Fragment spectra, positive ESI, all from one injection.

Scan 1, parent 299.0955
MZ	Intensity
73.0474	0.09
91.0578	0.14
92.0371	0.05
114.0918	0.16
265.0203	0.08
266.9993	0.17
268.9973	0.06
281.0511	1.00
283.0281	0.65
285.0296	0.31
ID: Reads as siloxane background ion. Estimated probability 0.95. RT = 3.4 min

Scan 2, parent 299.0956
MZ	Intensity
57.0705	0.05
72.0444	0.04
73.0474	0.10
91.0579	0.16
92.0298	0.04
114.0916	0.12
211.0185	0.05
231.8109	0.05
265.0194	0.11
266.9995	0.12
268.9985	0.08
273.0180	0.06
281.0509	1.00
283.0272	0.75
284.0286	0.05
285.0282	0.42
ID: Reads as siloxane background ion. Estimated probability 0.95. RT = 3.4 min

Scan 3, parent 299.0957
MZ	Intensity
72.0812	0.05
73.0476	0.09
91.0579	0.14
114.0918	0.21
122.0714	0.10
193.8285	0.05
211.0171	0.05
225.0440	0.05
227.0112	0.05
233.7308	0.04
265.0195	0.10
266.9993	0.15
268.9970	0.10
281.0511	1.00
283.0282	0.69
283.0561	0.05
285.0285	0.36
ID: Reads as siloxane background ion. Estimated probability 0.95. RT = 3.4 min

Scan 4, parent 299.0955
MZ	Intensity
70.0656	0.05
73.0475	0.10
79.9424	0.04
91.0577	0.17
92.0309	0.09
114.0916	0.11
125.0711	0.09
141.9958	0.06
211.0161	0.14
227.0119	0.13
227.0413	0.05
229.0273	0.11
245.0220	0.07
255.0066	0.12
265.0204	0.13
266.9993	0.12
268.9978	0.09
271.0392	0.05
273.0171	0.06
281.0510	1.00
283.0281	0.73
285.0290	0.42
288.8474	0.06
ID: Reads as siloxane background ion. Estimated probability 0.95. RT = 3.4 min

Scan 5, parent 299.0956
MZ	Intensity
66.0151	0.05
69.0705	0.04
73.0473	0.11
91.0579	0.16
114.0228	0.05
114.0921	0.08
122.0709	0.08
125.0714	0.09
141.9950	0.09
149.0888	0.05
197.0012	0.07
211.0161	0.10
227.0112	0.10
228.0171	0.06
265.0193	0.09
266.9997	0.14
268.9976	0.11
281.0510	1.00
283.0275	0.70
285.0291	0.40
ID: Reads as siloxane background ion. Estimated probability 0.95. RT = 3.4 min

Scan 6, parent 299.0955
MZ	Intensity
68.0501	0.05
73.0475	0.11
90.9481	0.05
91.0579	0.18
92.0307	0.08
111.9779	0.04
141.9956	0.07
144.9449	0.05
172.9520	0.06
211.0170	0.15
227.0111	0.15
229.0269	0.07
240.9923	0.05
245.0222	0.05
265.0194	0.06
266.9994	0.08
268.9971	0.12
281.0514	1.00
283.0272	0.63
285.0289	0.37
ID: Reads as siloxane background ion. Estimated probability 0.95. RT = 3.5 min

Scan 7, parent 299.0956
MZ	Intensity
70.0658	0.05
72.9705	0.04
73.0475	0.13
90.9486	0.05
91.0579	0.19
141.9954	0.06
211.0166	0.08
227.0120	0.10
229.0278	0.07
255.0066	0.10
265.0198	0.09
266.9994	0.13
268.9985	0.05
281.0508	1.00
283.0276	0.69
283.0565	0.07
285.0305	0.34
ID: Reads as siloxane background ion. Estimated probability 0.95. RT = 3.5 min

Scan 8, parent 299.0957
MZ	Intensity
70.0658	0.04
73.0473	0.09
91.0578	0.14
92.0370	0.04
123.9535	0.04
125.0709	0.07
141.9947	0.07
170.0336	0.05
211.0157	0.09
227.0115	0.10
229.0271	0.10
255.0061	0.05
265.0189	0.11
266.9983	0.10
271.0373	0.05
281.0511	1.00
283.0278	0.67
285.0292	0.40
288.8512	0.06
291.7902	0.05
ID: Reads as siloxane background ion. Estimated probability 0.95. RT = 3.5 min

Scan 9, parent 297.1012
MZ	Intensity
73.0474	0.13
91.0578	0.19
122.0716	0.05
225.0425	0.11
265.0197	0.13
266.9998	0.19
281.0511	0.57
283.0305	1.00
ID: Reads as siloxane background ion. Estimated probability 0.95. RT = 3.5 min

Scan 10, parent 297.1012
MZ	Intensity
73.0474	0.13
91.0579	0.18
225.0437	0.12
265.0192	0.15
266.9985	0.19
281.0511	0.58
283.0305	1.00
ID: Reads as siloxane background ion. Estimated probability 0.95. RT = 3.6 min

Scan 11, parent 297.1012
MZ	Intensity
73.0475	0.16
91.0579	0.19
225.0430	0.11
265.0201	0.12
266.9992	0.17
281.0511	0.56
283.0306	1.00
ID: Reads as siloxane background ion. Estimated probability 0.95. RT = 3.7 min

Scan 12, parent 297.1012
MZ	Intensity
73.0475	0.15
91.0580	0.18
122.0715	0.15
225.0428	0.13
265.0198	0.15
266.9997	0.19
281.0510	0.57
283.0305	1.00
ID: Reads as siloxane background ion. Estimated probability 0.95. RT = 3.7 min

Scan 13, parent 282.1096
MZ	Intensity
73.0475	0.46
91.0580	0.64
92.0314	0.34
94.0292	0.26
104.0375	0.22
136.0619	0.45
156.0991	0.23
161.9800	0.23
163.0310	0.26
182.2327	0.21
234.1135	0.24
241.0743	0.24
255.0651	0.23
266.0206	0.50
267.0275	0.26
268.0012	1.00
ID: Small ions: 136.0619 C5H6N5+, 94.0292 C5H4NO+. Often a marker: 136.0619 (protonated adenine); isomers are possible. Formula: undetermined. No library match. RT = 3.9 min

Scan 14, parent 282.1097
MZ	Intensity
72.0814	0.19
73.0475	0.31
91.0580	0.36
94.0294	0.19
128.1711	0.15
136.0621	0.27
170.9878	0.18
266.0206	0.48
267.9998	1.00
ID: Small ions: 136.0621 C5H6N5+, 94.0294 C5H4NO+, 72.0814 C4H10N+. Often a marker: 136.0621 (protonated adenine); isomers are possible. Formula: undetermined. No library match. RT = 3.9 min

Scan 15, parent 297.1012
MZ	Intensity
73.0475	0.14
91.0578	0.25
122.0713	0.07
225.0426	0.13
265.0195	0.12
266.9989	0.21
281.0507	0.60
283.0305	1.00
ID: Reads as siloxane background ion. Estimated probability 0.95. RT = 3.9 min

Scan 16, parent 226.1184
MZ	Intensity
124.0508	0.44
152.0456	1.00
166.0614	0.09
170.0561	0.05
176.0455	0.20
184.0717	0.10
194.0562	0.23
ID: Candidate ion formulas, none certain: C10H16N3O3+ (score 0.84, explains 69%). If right, neutral C10H15N3O3, [M+H]+. If C10H16N3O3+: peaks explained: 170.0561 C6H8N3O3+, 166.0614 C7H8N3O2+, 152.0456 C6H6N3O2+, 124.0508 C5H6N3O+. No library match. RT = 3.9 min

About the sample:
Species: Caenorhabditis elegans
MS platform: Q Exactive HF
Study design: Comparative metabolomics of C. elegans mutants lacking lysosome-related organelles (glo-1) or carboxylesterases (cest genes) against wild type, to find which modular ascarosides and glucosides depend on them. Worm body (endo) and spent medium (exo) extracts were analysed.
Preparation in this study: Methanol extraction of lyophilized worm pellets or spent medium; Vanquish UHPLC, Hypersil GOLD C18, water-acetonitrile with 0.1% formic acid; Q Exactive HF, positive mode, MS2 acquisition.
Material: worm body (endo-metabolome)
Genotype: wild type (N2)
Method: MS2 acquisition: prm
Data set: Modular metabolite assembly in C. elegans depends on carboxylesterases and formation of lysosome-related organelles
